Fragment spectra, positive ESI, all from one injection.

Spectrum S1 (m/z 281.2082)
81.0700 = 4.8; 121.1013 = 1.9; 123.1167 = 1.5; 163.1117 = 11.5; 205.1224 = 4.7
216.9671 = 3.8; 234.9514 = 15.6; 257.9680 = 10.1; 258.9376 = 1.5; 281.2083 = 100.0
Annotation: Best ion formula, uncertain: C15H30NaO3+. This ion alone may not settle the call. RT 9.3 min.

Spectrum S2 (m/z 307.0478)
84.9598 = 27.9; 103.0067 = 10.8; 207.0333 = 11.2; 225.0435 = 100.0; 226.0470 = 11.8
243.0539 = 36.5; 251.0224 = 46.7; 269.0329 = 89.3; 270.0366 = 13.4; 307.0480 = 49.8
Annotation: Likely metal adduct ion. RT 9.0 min.

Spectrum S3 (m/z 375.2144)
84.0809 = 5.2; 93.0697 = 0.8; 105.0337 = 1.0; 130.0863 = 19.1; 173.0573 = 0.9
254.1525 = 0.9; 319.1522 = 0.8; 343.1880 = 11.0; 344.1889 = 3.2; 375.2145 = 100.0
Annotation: Precursor loses CH4O to 343.1880. Fragments with one fitting formula: 130.0863 C6H12NO2+, 84.0809 C5H10N+. Possible markers: 84.0809 (lysine or pipecolate immonium). RT 9.2 min.

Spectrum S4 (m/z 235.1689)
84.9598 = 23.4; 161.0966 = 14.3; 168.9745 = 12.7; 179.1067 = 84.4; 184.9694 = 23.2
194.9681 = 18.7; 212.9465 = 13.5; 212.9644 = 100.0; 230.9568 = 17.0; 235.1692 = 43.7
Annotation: Ion formula C15H23O2+; adduct and structure open. A better scan would help confirm this. Much of the strong signal is not assigned to this ion. RT 8.8 min.

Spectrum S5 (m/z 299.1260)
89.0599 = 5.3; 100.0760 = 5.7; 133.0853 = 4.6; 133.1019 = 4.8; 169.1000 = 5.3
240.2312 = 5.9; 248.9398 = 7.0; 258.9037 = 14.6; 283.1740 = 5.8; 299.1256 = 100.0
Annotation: Fragments with one fitting formula: 133.1019 C10H13+, 100.0760 C5H10NO+, 89.0599 C4H9O2+. Possible markers: 89.0599 (polyethylene glycol unit). RT 9.0 min.

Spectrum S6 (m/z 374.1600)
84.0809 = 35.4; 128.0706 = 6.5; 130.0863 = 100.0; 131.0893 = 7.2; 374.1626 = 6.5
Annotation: Candidate ion formulas, none certain: C20H24NO6+ (score 0.72, explains 79%). Under C20H24NO6+: assigned ions: 130.0863 C6H12NO2+, 128.0706 C6H10NO2+, 84.0809 C5H10N+. RT 9.0 min.

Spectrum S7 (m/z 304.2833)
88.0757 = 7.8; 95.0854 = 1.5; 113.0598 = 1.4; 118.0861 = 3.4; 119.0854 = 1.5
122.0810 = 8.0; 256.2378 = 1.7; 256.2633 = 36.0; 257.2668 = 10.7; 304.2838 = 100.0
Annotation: [M+H]+ of C17H37NO3; a weak lead is N,N-bis(2-hydroxyethyl)tridecan-1-amine oxide, CCCCCCCCCCCCC[N+]([O-])(CCO)CCO or something close to it. Class: Organonitrogen compounds. RT 9.3 min.
Peaks: 304.2838 precursor; 256.2633 C16H34NO+ loss of CH4O2; 122.0810 C4H12NO3+ loss of C13H26; 119.0854 C9H11+ loss of C8H27NO3; 118.0861 C5H12NO2+ loss of C12H26O; 95.0854 C7H11+; 88.0757 C4H10NO+
Ranked candidates for C17H37NO3 [M+H]+: N,N-bis(2-hydroxyethyl)tridecan-1-amine oxide, CCCCCCCCCCCCC[N+]([O-])(CCO)CCO: 66%; none of these: 34%

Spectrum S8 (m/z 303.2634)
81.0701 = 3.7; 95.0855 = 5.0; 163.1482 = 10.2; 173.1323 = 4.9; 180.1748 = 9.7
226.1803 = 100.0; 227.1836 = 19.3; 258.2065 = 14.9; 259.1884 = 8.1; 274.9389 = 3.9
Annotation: [M+NH4]+ of C16H31NO3; a weak lead is Gly-C14:0, CCCCCCCCCCCCCC(=O)NCC(=O)O or something close to it. RT 9.1 min.
Peaks: 258.2065 C14H28NO3+ loss of C2H7N; 226.1803 C13H24NO2+ loss of C3H11NO; 163.1482 C12H19+ loss of C4H16N2O3; 95.0855 C7H11+
Ranked candidates for C16H31NO3 [M+NH4]+: Gly-C14:0, CCCCCCCCCCCCCC(=O)NCC(=O)O: 9%; CC(C)NC(=O)CCCCCCCCCCCC(=O)O (in silico): 3%; none of these: 88%

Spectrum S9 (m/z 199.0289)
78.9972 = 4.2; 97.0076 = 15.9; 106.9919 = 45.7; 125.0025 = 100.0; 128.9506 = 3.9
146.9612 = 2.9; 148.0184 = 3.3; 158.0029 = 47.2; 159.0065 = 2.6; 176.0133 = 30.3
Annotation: Probably not a sample metabolite as such: iron adduct ion, FeC7H13NO2+. A better scan would help confirm this. RT 9.3 min.

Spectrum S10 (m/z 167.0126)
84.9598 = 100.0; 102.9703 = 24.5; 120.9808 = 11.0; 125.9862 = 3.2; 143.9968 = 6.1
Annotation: Likely inorganic or metal-containing ion. RT 9.1 min.

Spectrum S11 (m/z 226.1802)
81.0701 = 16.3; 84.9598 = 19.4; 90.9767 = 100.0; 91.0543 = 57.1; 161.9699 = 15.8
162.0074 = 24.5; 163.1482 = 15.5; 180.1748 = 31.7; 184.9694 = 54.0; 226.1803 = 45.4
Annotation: Best ion formula, uncertain: C13H24NO2+. Much of the strong signal is not assigned to this ion. RT 9.1 min.

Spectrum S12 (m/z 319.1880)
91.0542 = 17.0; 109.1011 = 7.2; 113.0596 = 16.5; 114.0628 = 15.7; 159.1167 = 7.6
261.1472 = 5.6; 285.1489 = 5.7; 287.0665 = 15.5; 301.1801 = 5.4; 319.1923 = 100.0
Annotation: Fragments with one fitting formula: 113.0596 C6H9O2+, 109.1011 C8H13+, 91.0542 C7H7+. Possible markers: 91.0542 (benzyl or tropylium). RT 9.1 min.

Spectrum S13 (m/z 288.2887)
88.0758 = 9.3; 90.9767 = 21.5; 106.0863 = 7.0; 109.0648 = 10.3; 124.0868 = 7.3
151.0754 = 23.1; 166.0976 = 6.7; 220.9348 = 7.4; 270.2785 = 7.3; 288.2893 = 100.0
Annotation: Best ion formula, uncertain: C17H38NO2+. RT 9.2 min.

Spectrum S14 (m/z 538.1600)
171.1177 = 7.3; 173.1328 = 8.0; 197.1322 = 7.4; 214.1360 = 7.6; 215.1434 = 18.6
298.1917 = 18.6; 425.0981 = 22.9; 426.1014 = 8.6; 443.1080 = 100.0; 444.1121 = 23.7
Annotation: Fragments with one fitting formula: 173.1328 C13H17+, 171.1177 C13H15+. RT 9.3 min.

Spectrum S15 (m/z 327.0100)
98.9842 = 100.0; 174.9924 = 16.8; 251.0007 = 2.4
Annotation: Best ion formula, uncertain: C9H19Cl3O4P+. RT 9.3 min.
Ranked candidates for C9H18Cl3O4P [M+H]+: Tris(2-chloropropyl) phosphate, CC(Cl)COP(=O)(OCC(C)Cl)OCC(C)Cl: 39%; Tris(1-chloro-2-propyl)phosphate, CC(CCl)OP(=O)(OC(C)CCl)OC(C)CCl: 17%; bis(1-chloropropan-2-yl) 2-chloropropyl phosphate, CC(Cl)COP(=O)(OC(C)CCl)OC(C)CCl: 6%; 1-chloropropan-2-yl bis(2-chloropropyl) phosphate, CC(Cl)COP(=O)(OCC(C)Cl)OC(C)CCl: 4%; Tris(3-chloropropyl) phosphate, O=P(OCCCCl)(OCCCCl)OCCCCl: 4%; none of these: 30%

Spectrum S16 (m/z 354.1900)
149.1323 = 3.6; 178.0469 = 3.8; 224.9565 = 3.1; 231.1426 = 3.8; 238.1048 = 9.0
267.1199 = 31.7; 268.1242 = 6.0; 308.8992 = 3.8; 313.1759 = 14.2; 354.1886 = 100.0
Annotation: Fragments with one fitting formula: 149.1323 C11H17+. RT 9.0 min.

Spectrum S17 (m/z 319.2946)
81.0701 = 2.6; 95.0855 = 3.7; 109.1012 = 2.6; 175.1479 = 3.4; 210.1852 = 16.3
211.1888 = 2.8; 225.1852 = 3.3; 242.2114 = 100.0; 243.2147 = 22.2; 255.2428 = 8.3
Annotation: Candidate ion formulas, none certain: C17H39N2O3+ (score 0.10, explains 66%). RT 9.4 min.

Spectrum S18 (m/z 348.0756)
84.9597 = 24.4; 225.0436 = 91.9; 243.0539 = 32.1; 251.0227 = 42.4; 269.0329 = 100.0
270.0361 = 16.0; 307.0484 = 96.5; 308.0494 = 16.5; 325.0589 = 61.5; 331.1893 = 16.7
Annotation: Likely metal adduct ion. RT 8.8 min.

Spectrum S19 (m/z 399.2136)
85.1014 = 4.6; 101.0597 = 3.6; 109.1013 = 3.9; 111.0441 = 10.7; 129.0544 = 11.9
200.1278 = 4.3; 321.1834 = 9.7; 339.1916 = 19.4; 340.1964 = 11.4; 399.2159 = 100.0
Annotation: Best ion formula, uncertain: C22H32NaO5+. Class: Prenol lipids. RT 9.3 min.
Peaks: 399.2159 precursor; 321.1834 C20H26NaO2+ loss of C2H6O3; 129.0544 C6H9O3+; 111.0441 C6H7O2+; 109.1013 C8H13+; 101.0597 C5H9O2+; 85.1014 C6H13+
Ranked candidates for C22H32O5 [M+Na]+: C=C1C(=O)C23C(O)CC4C(C)(C)CCC(OC(C)=O)C4(C)C2CCC1C3O: 16%; CC(=O)OC1CC2C(C)(C)CCC(O)C2(C)C2CC(=O)C3(CO)C=CC12C3: 5%; CC(=O)OC1CC(C)C(C)(CCC2=CC(=O)OC2)C2CCC3OC3(C)C12C: 4%; none of these: 75%

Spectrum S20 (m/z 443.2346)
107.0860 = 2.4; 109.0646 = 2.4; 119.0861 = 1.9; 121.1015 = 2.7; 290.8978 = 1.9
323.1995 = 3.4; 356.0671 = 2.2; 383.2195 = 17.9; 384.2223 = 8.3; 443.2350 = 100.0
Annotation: Best ion formula, uncertain: C27H36ClO3+. RT 9.3 min.

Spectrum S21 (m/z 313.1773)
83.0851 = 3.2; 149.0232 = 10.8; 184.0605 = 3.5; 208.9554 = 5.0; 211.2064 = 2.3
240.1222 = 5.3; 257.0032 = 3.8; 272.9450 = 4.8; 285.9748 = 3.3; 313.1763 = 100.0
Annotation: Best ion formula, uncertain: C18H26NaO3+. RT 9.1 min.

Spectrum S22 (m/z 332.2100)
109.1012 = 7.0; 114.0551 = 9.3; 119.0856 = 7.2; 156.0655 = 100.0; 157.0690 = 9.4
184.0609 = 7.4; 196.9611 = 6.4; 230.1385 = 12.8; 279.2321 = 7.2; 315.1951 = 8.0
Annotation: Fragments with one fitting formula: 119.0856 C9H11+, 114.0551 C5H8NO2+, 109.1012 C8H13+. RT 9.0 min.

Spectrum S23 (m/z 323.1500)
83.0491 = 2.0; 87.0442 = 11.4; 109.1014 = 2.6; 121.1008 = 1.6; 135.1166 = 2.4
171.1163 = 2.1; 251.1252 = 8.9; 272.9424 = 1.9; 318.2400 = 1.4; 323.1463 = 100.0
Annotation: Fragments with one fitting formula: 171.1163 C13H15+, 135.1166 C10H15+, 121.1008 C9H13+, 109.1014 C8H13+, 87.0442 C4H7O2+, 83.0491 C5H7O+. RT 9.2 min.

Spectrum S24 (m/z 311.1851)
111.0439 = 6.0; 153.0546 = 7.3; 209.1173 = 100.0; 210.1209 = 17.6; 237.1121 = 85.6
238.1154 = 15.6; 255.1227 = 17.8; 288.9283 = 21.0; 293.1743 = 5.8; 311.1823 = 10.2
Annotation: C17H27O5+; most likely C17H26O5 as [M+H]+. No structure assigned. RT 9.3 min.
Peaks: 311.1823 precursor; 293.1743 C17H25O4+ loss of H2O; 255.1227 C13H19O5+ loss of C4H8; 237.1121 C13H17O4+ loss of C4H10O; 209.1173 C12H17O3+ loss of C5H10O2; 153.0546 C8H9O3+ loss of C9H18O2; 111.0439 C6H7O2+

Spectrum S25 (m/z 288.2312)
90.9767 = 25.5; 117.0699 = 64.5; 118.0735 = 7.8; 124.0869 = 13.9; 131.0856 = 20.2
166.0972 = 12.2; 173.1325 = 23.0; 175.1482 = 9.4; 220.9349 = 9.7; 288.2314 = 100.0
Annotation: C19H30NO+; most likely C19H29NO as [M+H]+. No structure assigned. RT 9.4 min.
Peaks: 288.2314 precursor; 175.1482 C13H19+ loss of C6H11NO; 173.1325 C13H17+ loss of C6H13NO; 131.0856 C10H11+ loss of C9H19NO; 117.0699 C9H9+ loss of C10H21NO

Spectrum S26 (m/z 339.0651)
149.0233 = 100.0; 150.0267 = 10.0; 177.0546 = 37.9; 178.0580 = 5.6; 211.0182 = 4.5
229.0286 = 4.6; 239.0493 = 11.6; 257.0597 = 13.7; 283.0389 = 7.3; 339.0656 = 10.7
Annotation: Probably not a sample metabolite as such: calcium adduct ion, CaC16H15N2O4+. RT 9.0 min.

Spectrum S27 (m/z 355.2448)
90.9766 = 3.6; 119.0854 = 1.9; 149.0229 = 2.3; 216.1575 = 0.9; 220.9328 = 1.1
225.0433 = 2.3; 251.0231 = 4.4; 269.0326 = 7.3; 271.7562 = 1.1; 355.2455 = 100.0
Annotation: Ion formula C18H36NaO5+; adduct and structure open. This ion alone may not settle the call. RT 8.9 min.

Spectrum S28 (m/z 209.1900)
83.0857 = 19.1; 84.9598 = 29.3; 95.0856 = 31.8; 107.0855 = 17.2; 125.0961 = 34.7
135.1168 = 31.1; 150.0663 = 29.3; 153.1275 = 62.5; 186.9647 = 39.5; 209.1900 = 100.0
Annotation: Ion formula C14H25O+; adduct and structure open. RT 9.4 min.
Peaks: 209.1900 precursor; 153.1275 C10H17O+ loss of C4H8; 135.1168 C10H15+ loss of C4H10O; 125.0961 C8H13O+ loss of C6H12; 107.0855 C8H11+ loss of C6H14O; 95.0856 C7H11+ loss of C7H14O; 83.0857 C6H11+ loss of C8H14O
Ranked candidates for C14H26O2 [M+H-H2O]+: 2,4,7,9-Tetramethyl-5-decyne-4,7-diol, CC(C)CC(C)(O)C#CC(C)(O)CC(C)C: 30%; none of these: 70%

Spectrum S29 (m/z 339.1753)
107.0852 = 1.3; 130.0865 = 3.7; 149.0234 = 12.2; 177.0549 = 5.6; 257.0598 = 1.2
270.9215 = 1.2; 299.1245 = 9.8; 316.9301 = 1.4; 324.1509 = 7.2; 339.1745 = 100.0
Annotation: Fragments with one fitting formula: 130.0865 C6H12NO2+, 107.0852 C8H11+. RT 9.0 min.

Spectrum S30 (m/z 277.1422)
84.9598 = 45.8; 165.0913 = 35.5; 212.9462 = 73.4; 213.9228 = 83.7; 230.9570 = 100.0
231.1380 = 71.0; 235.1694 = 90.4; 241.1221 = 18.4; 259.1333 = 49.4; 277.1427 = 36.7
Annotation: Best ion formula, uncertain: C16H21O4+. A better scan would help confirm this. Much of the strong signal is not assigned to this ion. RT 9.1 min.

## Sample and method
Source given for the study: environmental samples
Acquired on: Q Exactive
Preparation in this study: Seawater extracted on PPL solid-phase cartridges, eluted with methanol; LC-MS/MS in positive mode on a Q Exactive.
Material: seawater dissolved organic matter
Extract: PPL solid-phase extraction
Method: positive mode
Dataset: Marine DOM Hawaii K-Bay Survey
Accession: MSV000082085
